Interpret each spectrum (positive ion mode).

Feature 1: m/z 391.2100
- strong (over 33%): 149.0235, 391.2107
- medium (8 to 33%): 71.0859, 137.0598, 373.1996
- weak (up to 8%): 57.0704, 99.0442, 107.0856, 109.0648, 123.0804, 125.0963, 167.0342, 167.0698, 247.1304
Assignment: Ion formula probably C20H32NaO6+. (p = 0.56). Retention time: 191 s.
Peak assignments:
m/z 391.2107 C20H32NaO6+ (precursor)
m/z 373.1996 C20H30NaO5+
m/z 247.1304 C13H20NaO3+
m/z 167.0698 C9H11O3+
m/z 167.0342 C8H7O4+
m/z 149.0235 C8H5O3+
m/z 137.0598 C8H9O2+
m/z 109.0648 C7H9O+
m/z 107.0856 C8H11+
m/z 99.0442 C5H7O2+
m/z 71.0859 C5H11+
m/z 57.0704 C4H9+

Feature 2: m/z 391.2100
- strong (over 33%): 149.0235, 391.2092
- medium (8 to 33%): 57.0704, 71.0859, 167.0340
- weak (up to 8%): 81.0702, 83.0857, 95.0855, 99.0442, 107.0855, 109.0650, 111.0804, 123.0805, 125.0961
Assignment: Ion formula probably C20H32NaO6+. (p = 0.67). Retention time: 218 s.
Peak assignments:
m/z 391.2092 C20H32NaO6+ (precursor)
m/z 167.0340 C8H7O4+
m/z 149.0235 C8H5O3+
m/z 111.0804 C7H11O+
m/z 109.0650 C7H9O+
m/z 107.0855 C8H11+
m/z 99.0442 C5H7O2+
m/z 95.0855 C7H11+
m/z 83.0857 C6H11+
m/z 81.0702 C6H9+
m/z 71.0859 C5H11+
m/z 57.0704 C4H9+

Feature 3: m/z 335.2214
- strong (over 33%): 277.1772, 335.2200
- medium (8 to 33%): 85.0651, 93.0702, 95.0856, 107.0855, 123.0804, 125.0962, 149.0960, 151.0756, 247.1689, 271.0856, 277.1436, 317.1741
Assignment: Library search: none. No confident formula. Small ions: 107.0855 C8H11+, 95.0856 C7H11+, 93.0702 C7H9+, 85.0651 C5H9O+. Retention time: 209 s.

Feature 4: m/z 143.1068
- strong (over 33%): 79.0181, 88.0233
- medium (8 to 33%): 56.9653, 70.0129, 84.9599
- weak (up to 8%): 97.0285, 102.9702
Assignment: Ion formula probably C8H15O2+. This ion alone may not settle the call. Much of the strong signal is not assigned to this ion. Retention time: 199 s.

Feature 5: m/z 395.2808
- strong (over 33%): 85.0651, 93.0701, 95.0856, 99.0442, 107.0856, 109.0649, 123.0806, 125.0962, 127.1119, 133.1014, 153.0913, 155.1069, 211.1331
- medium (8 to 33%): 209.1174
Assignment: Ion formula probably C23H39O5+. (p = 0.77). Retention time: 217 s.
Peak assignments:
m/z 211.1331 C12H19O3+
m/z 209.1174 C12H17O3+
m/z 155.1069 C9H15O2+
m/z 153.0913 C9H13O2+
m/z 127.1119 C8H15O+
m/z 109.0649 C7H9O+
m/z 107.0856 C8H11+
m/z 99.0442 C5H7O2+
m/z 95.0856 C7H11+
m/z 93.0701 C7H9+
m/z 85.0651 C5H9O+

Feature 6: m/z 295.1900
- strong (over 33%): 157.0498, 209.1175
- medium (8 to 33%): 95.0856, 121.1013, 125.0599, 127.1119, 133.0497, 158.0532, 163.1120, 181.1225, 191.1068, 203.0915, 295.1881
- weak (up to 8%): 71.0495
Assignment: Likely formula C17H26O4 ([M+H]+, ion C17H27O4+). (p = 0.75). Retention time: 206 s.
Peak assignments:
m/z 295.1881 C17H27O4+ (precursor)
m/z 209.1175 C12H17O3+
m/z 191.1068 C12H15O2+
m/z 181.1225 C11H17O2+
m/z 163.1120 C11H15O+
m/z 157.0498 C7H9O4+
m/z 133.0497 C5H9O4+
m/z 127.1119 C8H15O+
m/z 125.0599 C7H9O2+
m/z 95.0856 C7H11+
m/z 71.0495 C4H7O+

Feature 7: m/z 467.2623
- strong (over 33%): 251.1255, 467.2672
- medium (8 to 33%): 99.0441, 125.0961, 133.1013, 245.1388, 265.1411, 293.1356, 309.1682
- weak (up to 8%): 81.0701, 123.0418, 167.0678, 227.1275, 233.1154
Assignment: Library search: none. No confident formula. Small ions: 99.0441 C5H7O2+, 81.0701 C6H9+. Retention time: 218 s.

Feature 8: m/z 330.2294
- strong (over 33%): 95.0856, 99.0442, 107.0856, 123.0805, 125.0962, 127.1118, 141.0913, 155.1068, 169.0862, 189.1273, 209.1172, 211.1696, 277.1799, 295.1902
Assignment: Likely formula C17H28O5 ([M+NH4]+, ion C17H32NO5+). A better scan would help confirm this. (p = 0.77). Retention time: 193 s.
Peak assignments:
m/z 295.1902 C17H27O4+
m/z 277.1799 C17H25O3+
m/z 211.1696 C13H23O2+
m/z 169.0862 C9H13O3+
m/z 155.1068 C9H15O2+
m/z 141.0913 C8H13O2+
m/z 127.1118 C8H15O+
m/z 107.0856 C8H11+
m/z 99.0442 C5H7O2+
m/z 95.0856 C7H11+

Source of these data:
Source: Homo sapiens
Acquired on: Q Exactive
Preparation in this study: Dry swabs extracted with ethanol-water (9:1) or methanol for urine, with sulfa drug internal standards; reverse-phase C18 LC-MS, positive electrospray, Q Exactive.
Sample: material: vagina; extract: ethanol-water (9:1); clinical group: healthy; method: C18 positive ESI, Q Exactive
Study: Amerindians UrbanizationGradient
Accession: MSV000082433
